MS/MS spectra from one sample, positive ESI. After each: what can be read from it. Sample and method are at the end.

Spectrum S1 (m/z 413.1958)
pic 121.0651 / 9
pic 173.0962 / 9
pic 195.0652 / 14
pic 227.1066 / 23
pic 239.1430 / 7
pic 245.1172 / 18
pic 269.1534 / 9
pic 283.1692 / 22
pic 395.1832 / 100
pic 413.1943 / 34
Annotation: Ion formula probably C24H29O6+. Possibly formed in the source. RT 2273 s.

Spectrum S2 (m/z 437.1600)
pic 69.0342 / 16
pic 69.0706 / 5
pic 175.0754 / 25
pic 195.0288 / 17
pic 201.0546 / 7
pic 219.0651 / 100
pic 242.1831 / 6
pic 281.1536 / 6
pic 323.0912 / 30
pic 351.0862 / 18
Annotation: C25H25O7+; most likely C25H24O7 as [M+H]+. No structure assigned. RT 2256 s.
Peak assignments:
69.0342: C4H5O+
69.0706: C5H9+
175.0754: C11H11O2+
195.0288: C9H7O5+
201.0546: C12H9O3+
219.0651: C12H11O4+
281.1536: C19H21O2+ (C6H4O5 lost)
323.0912: C19H15O5+ (C6H10O2 lost)
351.0862: C20H15O6+ (C5H10O lost)
Chance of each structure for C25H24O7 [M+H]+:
sanggenon A, CC(C)=CCC12Oc3cc4c(c(O)c3C(=O)C1(O)Oc1cc(O)ccc12)C=CC(C)(C)O4 0.30
CC(C)=CCOc1ccc2c(c1)OC1Oc3cc4c(c(O)c3C(=O)C21O)C=CC(C)(C)O4 0.08
nigrasin F, C=C(C)C1Cc2c(cc(O)c3c2OC2(CC=C(C)C)c4ccc(O)cc4OC2(O)C3=O)O1 0.08
CC(C)=CCC12Oc3cc(O)ccc3C1(O)Oc1cc3c(c(O)c1C2=O)C=CC(C)(C)O3 0.07
sanggenon M, CC(C)=CCC12Oc3c4c(cc(O)c3C(=O)C1(O)Oc1cc(O)ccc12)OC(C)(C)C=C4 0.04
not listed 0.43

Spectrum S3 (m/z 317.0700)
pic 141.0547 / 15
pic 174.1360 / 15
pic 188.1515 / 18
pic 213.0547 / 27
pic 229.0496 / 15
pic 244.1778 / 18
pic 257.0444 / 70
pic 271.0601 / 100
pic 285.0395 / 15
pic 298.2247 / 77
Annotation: No formula scored well. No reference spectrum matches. RT 2251 s.

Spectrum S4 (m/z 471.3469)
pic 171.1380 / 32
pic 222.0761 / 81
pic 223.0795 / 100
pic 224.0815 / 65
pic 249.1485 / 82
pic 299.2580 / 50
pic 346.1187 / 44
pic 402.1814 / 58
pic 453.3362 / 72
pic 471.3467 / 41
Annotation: Ion formula C30H47O4+; adduct and structure open. RT 2338 s.

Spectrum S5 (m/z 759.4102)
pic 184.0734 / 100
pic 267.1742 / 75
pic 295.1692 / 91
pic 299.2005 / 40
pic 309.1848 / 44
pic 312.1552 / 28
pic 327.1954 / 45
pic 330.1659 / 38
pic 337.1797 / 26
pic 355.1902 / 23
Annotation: No formula scored well. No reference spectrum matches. RT 2285 s.

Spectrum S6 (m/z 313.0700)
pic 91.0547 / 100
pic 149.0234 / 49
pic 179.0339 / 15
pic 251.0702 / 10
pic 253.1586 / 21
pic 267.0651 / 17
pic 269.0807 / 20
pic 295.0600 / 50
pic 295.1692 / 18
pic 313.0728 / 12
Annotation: C17H13O6+; most likely C17H12O6 as [M+H]+. No structure assigned. RT 2369 s.
Peak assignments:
91.0547: C7H7+
149.0234: C8H5O3+ (C9H8O3 lost)
179.0339: C9H7O4+ (C8H6O2 lost)
251.0702: C16H11O3+ (CH2O3 lost)
267.0651: C16H11O4+ (CH2O2 lost)
269.0807: C16H13O4+ (CO2 lost)
295.0600: C17H11O5+ (H2O lost)
313.0728: C17H13O6+ precursor

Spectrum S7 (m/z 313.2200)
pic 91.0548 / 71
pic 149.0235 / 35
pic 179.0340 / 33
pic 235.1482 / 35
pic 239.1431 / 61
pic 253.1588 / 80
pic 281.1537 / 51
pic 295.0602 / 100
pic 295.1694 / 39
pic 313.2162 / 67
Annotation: By mass alone: 91.0548 C7H7+. Often a marker: 91.0548 (benzyl or tropylium); isomers are possible. No formula scored well. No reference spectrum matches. RT 2248 s.

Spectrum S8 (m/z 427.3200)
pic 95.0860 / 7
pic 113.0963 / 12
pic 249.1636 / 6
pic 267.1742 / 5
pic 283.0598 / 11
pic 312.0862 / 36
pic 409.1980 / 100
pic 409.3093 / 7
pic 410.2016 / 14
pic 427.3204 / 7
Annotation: Ion formula probably C28H43O3+. This ion alone may not settle the call. Some main peaks are unassigned, so the spectrum may be mixed. RT 2325 s.

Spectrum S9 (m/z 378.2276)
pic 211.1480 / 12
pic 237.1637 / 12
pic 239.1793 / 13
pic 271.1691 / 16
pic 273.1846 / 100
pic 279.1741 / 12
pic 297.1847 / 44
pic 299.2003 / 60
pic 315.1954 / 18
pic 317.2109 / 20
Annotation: C21H32NO5+; most likely C21H28O5 as [M+NH4]+. No structure assigned. RT 2351 s.
Peak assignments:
211.1480: C16H19+ (C5H13NO5 lost)
237.1637: C18H21+ (C3H11NO5 lost)
239.1793: C18H23+ (C3H9NO5 lost)
271.1691: C18H23O2+ (C3H9NO3 lost)
273.1846: C18H25O2+ (C3H7NO3 lost)
279.1741: C20H23O+ (CH9NO4 lost)
297.1847: C20H25O2+ (CH7NO3 lost)
299.2003: C20H27O2+ (CH5NO3 lost)
315.1954: C20H27O3+ (CH5NO2 lost)
317.2109: C20H29O3+ (CH3NO2 lost)

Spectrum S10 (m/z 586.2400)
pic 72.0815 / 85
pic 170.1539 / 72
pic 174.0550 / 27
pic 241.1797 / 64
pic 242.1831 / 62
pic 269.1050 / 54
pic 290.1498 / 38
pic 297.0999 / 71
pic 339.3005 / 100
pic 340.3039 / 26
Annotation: By mass alone: 72.0815 C4H10N+. No formula scored well. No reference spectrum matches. RT 2362 s.

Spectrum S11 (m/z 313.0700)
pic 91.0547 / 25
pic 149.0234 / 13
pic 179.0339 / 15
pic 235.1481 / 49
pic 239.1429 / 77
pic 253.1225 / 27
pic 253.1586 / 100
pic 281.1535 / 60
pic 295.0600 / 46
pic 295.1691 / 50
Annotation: Ion formula probably C17H13O6+. This spectrum alone may not be enough to confirm it. Some main peaks are unassigned, so the spectrum may be mixed. RT 2230 s.

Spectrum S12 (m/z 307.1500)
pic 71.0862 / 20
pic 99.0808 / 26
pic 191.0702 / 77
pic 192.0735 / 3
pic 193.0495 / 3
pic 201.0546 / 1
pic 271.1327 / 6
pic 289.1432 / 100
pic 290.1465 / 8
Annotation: By mass alone: 99.0808 C6H11O+, 71.0862 C5H11+. No formula scored well. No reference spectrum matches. RT 2302 s.

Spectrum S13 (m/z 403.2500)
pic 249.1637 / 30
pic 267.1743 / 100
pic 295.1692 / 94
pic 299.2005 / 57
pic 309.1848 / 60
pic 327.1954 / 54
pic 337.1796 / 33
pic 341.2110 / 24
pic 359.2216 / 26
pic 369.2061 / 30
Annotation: Candidate ion formulas, none certain: C24H35O5+, score 0.62. The first would be C24H34O5 as [M+H]+. Assuming C24H35O5+: peaks explained: 369.2061 C23H29O4+, 359.2216 C22H31O4+, 341.2110 C22H29O3+, 337.1796 C22H25O3+, 327.1954 C21H27O3+, 309.1848 C21H25O2+, 299.2005 C20H27O2+, 267.1743 C19H23O+. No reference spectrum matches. RT 2286 s.

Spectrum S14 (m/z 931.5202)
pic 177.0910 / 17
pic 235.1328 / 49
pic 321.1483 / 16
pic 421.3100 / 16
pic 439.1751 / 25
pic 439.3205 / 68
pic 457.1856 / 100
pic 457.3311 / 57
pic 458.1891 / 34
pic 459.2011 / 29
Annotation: No formula scored well. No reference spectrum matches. RT 2269 s.

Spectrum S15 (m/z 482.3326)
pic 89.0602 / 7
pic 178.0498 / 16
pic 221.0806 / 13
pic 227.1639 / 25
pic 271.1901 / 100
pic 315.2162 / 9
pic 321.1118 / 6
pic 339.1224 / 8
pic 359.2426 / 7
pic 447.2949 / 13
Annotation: Ion formula probably C23H48NO9+. This spectrum alone may not be enough to confirm it. Some main peaks are unassigned, so the spectrum may be mixed. RT 2287 s.

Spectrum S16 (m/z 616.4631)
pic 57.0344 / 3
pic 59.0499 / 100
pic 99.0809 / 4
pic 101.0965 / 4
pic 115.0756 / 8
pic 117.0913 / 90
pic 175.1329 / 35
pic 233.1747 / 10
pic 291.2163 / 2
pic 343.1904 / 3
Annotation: Likely PPG (10), CC(O)COC(C)COC(C)COC(C)COC(C)COC(C)COC(C)COC(C)COC(C)COC(C)CO (C30H62O11, [M+NH4]+). Class: Organooxygen compounds. RT 2336 s.
Peak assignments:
59.0499: C3H7O+
99.0809: C6H11O+
115.0756: C6H11O2+
117.0913: C6H13O2+
175.1329: C9H19O3+
233.1747: C12H25O4+
Chance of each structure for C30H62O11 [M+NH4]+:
PPG (10), CC(O)COC(C)COC(C)COC(C)COC(C)COC(C)COC(C)COC(C)COC(C)COC(C)CO 0.81
CC(O)COC(C)COC(C)COC(C)COC(C)COCC(C)OCC(C)OCC(C)OCC(C)OCC(C)O 0.06
not listed 0.13

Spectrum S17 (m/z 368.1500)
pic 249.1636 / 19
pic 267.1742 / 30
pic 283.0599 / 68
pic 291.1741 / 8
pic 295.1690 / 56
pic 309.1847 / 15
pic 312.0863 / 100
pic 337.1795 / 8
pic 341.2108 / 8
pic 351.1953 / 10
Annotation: Ion formula probably C21H22NO5+. RT 2302 s.
Peak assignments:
249.1636: C19H21+ (C2HNO5 lost)
283.0599: C16H11O5+ (C5H11N lost)
312.0863: C17H14NO5+ (C4H8 lost)

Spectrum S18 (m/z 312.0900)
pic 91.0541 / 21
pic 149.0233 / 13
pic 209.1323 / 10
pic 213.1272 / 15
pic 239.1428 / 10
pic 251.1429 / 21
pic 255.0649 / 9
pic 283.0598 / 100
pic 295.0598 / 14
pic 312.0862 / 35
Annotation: Ion formula probably C17H15ClN3O+. RT 2303 s.

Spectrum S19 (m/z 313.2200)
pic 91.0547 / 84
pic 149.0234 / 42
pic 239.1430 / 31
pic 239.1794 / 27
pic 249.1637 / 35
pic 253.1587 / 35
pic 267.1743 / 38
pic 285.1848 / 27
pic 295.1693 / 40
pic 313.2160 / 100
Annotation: By mass alone: 91.0547 C7H7+. Often a marker: 91.0547 (benzyl or tropylium); isomers are possible. No formula scored well. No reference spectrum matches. RT 2321 s.

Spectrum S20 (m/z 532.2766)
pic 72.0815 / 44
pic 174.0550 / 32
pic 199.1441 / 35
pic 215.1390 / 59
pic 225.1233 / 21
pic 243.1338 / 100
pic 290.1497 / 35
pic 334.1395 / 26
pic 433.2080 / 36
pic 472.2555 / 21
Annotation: Ion formula probably C26H38N5O7+. RT 2236 s.
Peak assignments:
72.0815: C4H10N+
174.0550: C10H8NO2+
199.1441: C10H19N2O2+
215.1390: C10H19N2O3+
225.1233: C11H17N2O3+
243.1338: C11H19N2O4+
290.1497: C15H20N3O3+
334.1395: C16H20N3O5+ (C10H18N2O2 lost)
433.2080: C21H29N4O6+ (C5H9NO lost)
472.2555: C24H34N5O5+ (C2H4O2 lost)

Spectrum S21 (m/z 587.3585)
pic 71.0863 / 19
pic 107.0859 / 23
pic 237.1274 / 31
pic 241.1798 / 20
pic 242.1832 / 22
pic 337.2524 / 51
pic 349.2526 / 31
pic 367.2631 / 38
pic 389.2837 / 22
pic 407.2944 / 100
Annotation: Ion formula probably C34H51O8+. RT 2253 s.
Peak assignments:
71.0863: C5H11+
107.0859: C8H11+
237.1274: C17H17O+
241.1798: C14H25O3+
337.2524: C24H33O+
349.2526: C25H33O+
367.2631: C25H35O2+
389.2837: C28H37O+ (C6H14O7 lost)
407.2944: C28H39O2+ (C6H12O6 lost)

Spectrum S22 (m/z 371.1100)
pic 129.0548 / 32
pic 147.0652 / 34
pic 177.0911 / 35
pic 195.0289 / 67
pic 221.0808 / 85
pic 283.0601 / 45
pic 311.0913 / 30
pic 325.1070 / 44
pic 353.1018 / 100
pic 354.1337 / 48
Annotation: Ion formula probably C18H20NaO7+. This ion alone may not settle the call. RT 2260 s.
Peak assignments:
129.0548: C6H9O3+
147.0652: C6H11O4+
177.0911: C11H13O2+ (C7H7NaO5 lost)
195.0289: C9H7O5+ (C9H13NaO2 lost)
221.0808: C12H13O4+ (C6H7NaO3 lost)
283.0601: C16H11O5+ (C2H9NaO2 lost)
325.1070: C17H18NaO5+ (CH2O2 lost)
353.1018: C18H18NaO6+ (H2O lost)

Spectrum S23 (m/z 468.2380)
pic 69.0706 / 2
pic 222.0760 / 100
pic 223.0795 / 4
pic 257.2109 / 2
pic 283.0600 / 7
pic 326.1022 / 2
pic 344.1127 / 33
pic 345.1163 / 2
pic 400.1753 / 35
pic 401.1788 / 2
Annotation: Ion formula probably C27H34NO6+. RT 2334 s.
Peak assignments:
222.0760: C11H12NO4+
283.0600: C16H11O5+ (C11H23NO lost)
344.1127: C18H18NO6+ (C9H16 lost)
400.1753: C22H26NO6+ (C5H8 lost)

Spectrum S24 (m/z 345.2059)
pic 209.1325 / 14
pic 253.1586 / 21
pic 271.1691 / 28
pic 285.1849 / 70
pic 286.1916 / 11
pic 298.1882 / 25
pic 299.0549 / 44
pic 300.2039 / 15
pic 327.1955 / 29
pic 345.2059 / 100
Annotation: C21H29O4+; most likely C21H28O4 as [M+H]+. No structure assigned. RT 2335 s.
Peak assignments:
209.1325: C16H17+ (C5H12O4 lost)
253.1586: C18H21O+ (C3H8O3 lost)
271.1691: C18H23O2+ (C3H6O2 lost)
285.1849: C19H25O2+ (C2H4O2 lost)
327.1955: C21H27O3+ (H2O lost)
345.2059: C21H29O4+ precursor

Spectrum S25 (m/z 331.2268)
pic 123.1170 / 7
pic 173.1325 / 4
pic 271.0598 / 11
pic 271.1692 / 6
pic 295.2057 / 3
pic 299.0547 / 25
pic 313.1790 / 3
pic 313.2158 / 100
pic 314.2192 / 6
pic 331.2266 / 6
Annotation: C21H31O3+; most likely C21H30O3 as [M+H]+. No structure assigned. RT 2235 s.
Peak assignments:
123.1170: C9H15+
173.1325: C13H17+ (C8H14O3 lost)
271.1692: C18H23O2+ (C3H8O lost)
313.2158: C21H29O2+ (H2O lost)
331.2266: C21H31O3+ precursor

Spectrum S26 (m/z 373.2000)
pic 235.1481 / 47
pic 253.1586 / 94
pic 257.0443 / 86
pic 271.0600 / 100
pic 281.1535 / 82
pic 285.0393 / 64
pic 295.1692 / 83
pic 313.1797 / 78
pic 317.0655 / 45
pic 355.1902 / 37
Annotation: Ion formula C22H29O5+; adduct and structure open. RT 2275 s.
Peak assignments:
235.1481: C18H19+ (C4H10O5 lost)
253.1586: C18H21O+ (C4H8O4 lost)
281.1535: C19H21O2+ (C3H8O3 lost)
295.1692: C20H23O2+ (C2H6O3 lost)
313.1797: C20H25O3+ (C2H4O2 lost)
355.1902: C22H27O4+ (H2O lost)

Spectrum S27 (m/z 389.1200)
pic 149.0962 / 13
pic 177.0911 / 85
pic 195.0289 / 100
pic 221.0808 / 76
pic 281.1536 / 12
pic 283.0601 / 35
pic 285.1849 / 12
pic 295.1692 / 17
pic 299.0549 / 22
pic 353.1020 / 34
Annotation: Reads as calcium adduct ion (CaC15H27NO6S+). RT 2253 s.

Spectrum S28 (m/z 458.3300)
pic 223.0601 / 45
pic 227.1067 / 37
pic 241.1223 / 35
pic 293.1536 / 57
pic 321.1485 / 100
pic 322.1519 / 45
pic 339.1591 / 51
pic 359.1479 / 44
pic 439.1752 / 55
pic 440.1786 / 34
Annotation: No formula scored well. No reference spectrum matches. RT 2269 s.

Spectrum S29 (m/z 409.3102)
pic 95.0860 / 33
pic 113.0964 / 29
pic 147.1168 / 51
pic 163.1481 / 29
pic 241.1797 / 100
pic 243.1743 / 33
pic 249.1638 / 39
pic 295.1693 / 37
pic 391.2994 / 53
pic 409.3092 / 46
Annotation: Precursor loses H2O to 391.2994. By mass alone: 163.1481 C12H19+, 147.1168 C11H15+, 113.0964 C7H13O+, 95.0860 C7H11+. No formula scored well. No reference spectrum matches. RT 2342 s.

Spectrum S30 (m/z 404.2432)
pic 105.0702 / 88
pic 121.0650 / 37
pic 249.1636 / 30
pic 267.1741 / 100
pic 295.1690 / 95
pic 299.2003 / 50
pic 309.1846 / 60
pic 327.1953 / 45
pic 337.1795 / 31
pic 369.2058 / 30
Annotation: C23H34NO5+; most likely C23H30O5 as [M+NH4]+. No structure assigned. Class: Prenol lipids. RT 2338 s.
Peak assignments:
105.0702: C8H9+
121.0650: C8H9O+
267.1741: C19H23O+ (C4H11NO4 lost)
295.1690: C20H23O2+ (C3H11NO3 lost)
299.2003: C20H27O2+ (C3H7NO3 lost)
309.1846: C21H25O2+ (C2H9NO3 lost)
327.1953: C21H27O3+ (C2H7NO2 lost)
337.1795: C22H25O3+ (CH9NO2 lost)
369.2058: C23H29O4+ (H2O + NH3 lost)
Chance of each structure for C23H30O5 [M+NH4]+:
C=C1CC23CC1(C)CCC2C12CCC(C(C)=O)C(C)(C(=O)O1)C2C3C(=O)OC 0.18
C=C1CC23CC1CCC2C12CCC(OC(C)=O)C(C)(C(=O)C1)C2C3C(=O)OC 0.03
not listed 0.79

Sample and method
Organism: Aspergillus nidulans
Mass spectrometer: Q Exactive
Preparation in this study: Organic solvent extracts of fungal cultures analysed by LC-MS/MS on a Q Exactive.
Strain: FGSC A4
Extract: organic solvent extract
Genotype: wild type
Dataset: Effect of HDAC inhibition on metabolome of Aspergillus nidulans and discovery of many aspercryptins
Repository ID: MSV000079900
